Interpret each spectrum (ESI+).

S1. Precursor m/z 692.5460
- 67.0544 11 (C5H7+)
- 81.0699 18 (C6H9+)
- 83.0855 10 (C6H11+)
- 95.0855 16 (C7H11+)
- 109.0648 14 (C7H9O+)
- 137.0597 22 (C8H9O2+)
- 337.2735 100 (C21H37O3+)
- 338.2769 14
- 551.5034 14 (C35H67O4+ (C6H7NO3 lost))
- 629.4766 19 (C39H65O6+ (C2H9NO lost))
Result: Ion formula probably C41H74NO7+. Eluted at 9.5 min.

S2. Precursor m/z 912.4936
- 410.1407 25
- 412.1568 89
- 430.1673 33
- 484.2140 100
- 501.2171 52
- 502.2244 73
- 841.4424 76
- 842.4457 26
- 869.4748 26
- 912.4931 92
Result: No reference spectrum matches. Formula: undetermined. Eluted at 9.5 min.

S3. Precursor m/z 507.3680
- 67.0544 18 (C5H7+)
- 69.0700 15 (C5H9+)
- 81.0699 29 (C6H9+)
- 83.0855 11 (C6H11+)
- 93.0699 12 (C7H9+)
- 95.0855 25 (C7H11+)
- 109.1013 10 (C8H13+)
- 322.2374 9
- 337.2736 100 (C21H37O3+ (C9H14O3 lost))
- 338.2771 13
Result: Ion formula probably C30H51O6+. Eluted at 9.5 min.

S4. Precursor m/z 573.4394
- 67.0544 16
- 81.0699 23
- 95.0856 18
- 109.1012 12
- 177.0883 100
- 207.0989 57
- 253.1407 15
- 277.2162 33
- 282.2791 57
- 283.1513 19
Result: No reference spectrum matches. Formula: undetermined. By mass alone: 109.1012 C8H13+, 95.0856 C7H11+, 81.0699 C6H9+, 67.0544 C5H7+. Eluted at 9.5 min.

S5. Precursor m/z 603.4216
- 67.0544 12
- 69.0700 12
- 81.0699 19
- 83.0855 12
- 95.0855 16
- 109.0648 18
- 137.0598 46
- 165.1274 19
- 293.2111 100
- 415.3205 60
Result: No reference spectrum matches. Formula: undetermined. By mass alone: 165.1274 C11H17O+, 109.0648 C7H9O+, 95.0855 C7H11+, 83.0855 C6H11+, 81.0699 C6H9+, 69.0700 C5H9+, 67.0544 C5H7+. Eluted at 9.5 min.

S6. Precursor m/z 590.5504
- 62.0603 59 (C2H8NO+)
- 81.0699 10 (C6H9+)
- 95.0856 10 (C7H11+)
- 109.1012 6 (C8H13+)
- 306.2791 96 (C20H36NO+)
- 307.2844 9
- 308.2947 100 (C20H38NO+)
- 309.3014 9
- 324.2896 25 (C20H38NO2+)
- 326.3052 29 (C20H40NO2+)
Result: Likely formula C38H71NO3 ([M+H]+, ion C38H72NO3+). Eluted at 9.5 min.

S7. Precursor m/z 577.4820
- 57.0702 38 (C4H9+)
- 67.0544 65 (C5H7+)
- 69.0700 39 (C5H9+)
- 81.0699 100 (C6H9+)
- 83.0855 40 (C6H11+)
- 95.0855 99 (C7H11+)
- 97.1012 34 (C7H13+)
- 109.1012 64 (C8H13+)
- 123.1168 43 (C9H15+)
- 279.2317 35 (C18H31O2+)
Result: Ion formula probably C36H65O5+. Eluted at 9.5 min.

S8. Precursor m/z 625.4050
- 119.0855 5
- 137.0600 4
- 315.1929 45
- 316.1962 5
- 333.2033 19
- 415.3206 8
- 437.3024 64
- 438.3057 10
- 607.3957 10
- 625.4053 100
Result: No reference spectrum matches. Formula: undetermined. Precursor loses H2O to 607.3957. By mass alone: 137.0600 C8H9O2+, 119.0855 C9H11+. Eluted at 9.5 min.

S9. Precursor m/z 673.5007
- 81.0699 4 (C6H9+)
- 95.0855 6 (C7H11+)
- 239.0914 6 (C12H15O5+)
- 257.1021 3 (C12H17O6+)
- 319.2269 3 (C20H31O3+)
- 335.2190 9 (C18H32NaO4+)
- 336.2226 7
- 337.2354 16 (C18H34NaO4+)
- 393.2606 4 (C21H38NaO5+)
- 673.4981 100 (C39H70NaO7+ precursor)
Result: Ion formula probably C39H70NaO7+. Eluted at 9.5 min.

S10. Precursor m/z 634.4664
- 67.0544 46 (C5H7+)
- 81.0699 62 (C6H9+)
- 95.0855 54 (C7H11+)
- 109.1012 33 (C8H13+)
- 121.1012 25
- 137.0598 46 (C8H9O2+)
- 165.1274 26 (C11H17O+)
- 293.2114 32 (C18H29O3+)
- 307.2267 100 (C19H31O3+)
- 337.2735 26 (C21H37O3+)
Result: Ion formula probably C37H64NO7+. Eluted at 9.5 min.

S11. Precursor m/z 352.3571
- 57.0702 41 (C4H9+)
- 69.0700 44 (C5H9+)
- 81.0699 67 (C6H9+)
- 83.0856 51 (C6H11+)
- 95.0855 57 (C7H11+)
- 97.1013 56 (C7H13+)
- 109.1012 46 (C8H13+)
- 121.1012 39
- 261.2213 65
- 352.3570 100 (C23H46NO+ precursor)
Result: Ion formula probably C23H46NO+. Eluted at 9.5 min.

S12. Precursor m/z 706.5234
- 67.0544 22 (C5H7+)
- 81.0699 30 (C6H9+)
- 93.0700 24 (C7H9+)
- 95.0856 43 (C7H11+)
- 121.1012 26
- 147.1169 21 (C11H15+)
- 275.2007 41 (C18H27O2+)
- 337.2738 100 (C21H37O3+)
- 349.2372 24 (C21H33O4+)
- 611.4664 37 (C39H63O5+ (C2H9NO3 lost))
Result: Ion formula probably C41H72NO8+. This scan alone may not settle the call. Eluted at 9.6 min.

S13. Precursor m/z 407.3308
- 57.0702 18 (C4H9+)
- 69.0700 100 (C5H9+)
- 83.0855 27 (C6H11+)
- 155.0855 28 (C12H11+)
- 157.1012 23 (C12H13+)
- 195.1168 17 (C15H15+)
- 197.1325 15 (C15H17+)
- 209.1325 21 (C16H17+ (C13H26O lost))
- 251.1794 63 (C19H23+ (C10H20O lost))
- 375.3043 24 (C28H39+ (CH4O lost))
Result: Ion formula probably C29H43O+. Eluted at 9.6 min.
Structure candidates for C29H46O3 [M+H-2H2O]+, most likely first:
- COC1C=C2C(=CCC3(C)C2CCC3C(C)C=CC(C)C(C)C)C2(C)CCC(O)CC12O (0.17)
- not listed (0.83)

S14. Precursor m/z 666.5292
- 67.0544 89 (C5H7+)
- 69.0700 44 (C5H9+)
- 81.0699 100 (C6H9+)
- 93.0700 46 (C7H9+)
- 95.0855 95 (C7H11+)
- 109.1012 79 (C8H13+)
- 337.2736 98 (C21H37O3+)
- 451.1163 57
- 491.3732 47 (C30H51O5+ (C9H21NO2 lost))
- 595.2465 56
Result: Ion formula probably C39H72NO7+. This scan alone may not settle the call. Eluted at 9.6 min.
Structure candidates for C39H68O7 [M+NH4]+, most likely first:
- Uvaricin, CCCCCCCCCCC(OC(C)=O)C1CCC(C2CCC(C(O)CCCCCCCCCCCCC3=CC(C)OC3=O)O2)O1 (0.25)
- not listed (0.75)

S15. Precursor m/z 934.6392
- 83.0491 28 (C5H7O+)
- 107.0491 23 (C7H7O+ hydroxybenzyl)
- 163.1116 53 (C11H15O+)
- 219.1742 50 (C15H23O+ from *Cc1cc(C(C)(C)C)c(O)c(C(C)(C)C)c1)
- 415.1746 100 (C23H27O7+)
- 471.2371 76 (C27H35O7+)
- 527.3000 80 (C31H43O7+)
- 563.2266 25
- 581.2374 25 (C32H37O10+)
- 637.2993 26 (C36H45O10+)
Result: [M+NH4]+ of C56H84O10, probably CC(C)(C)c1cc(CCC(=O)OCC(CO)(COC(=O)CCc2cc(C(C)(C)C)c(O)c(C(C)(C)C)c2)COC(=O)CCc2cc(C(C)(C)C)c(O)c(C(C)(C)C)c2)cc(C(C)(C)C)c1O. Eluted at 9.6 min.
Structure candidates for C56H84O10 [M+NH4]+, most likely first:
- CC(C)(C)c1cc(CCC(=O)OCC(CO)(COC(=O)CCc2cc(C(C)(C)C)c(O)c(C(C)(C)C)c2)COC(=O)CCc2cc(C(C)(C)C)c(O)c(C(C)(C)C)c2)cc(C(C)(C)C)c1O (0.75)
- not listed (0.25)

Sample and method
Organism: Alternaria
Instrument: Q Exactive
Sample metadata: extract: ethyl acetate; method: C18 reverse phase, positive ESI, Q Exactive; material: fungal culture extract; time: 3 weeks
Data set: Chemical and Genetic Fungal Diversity
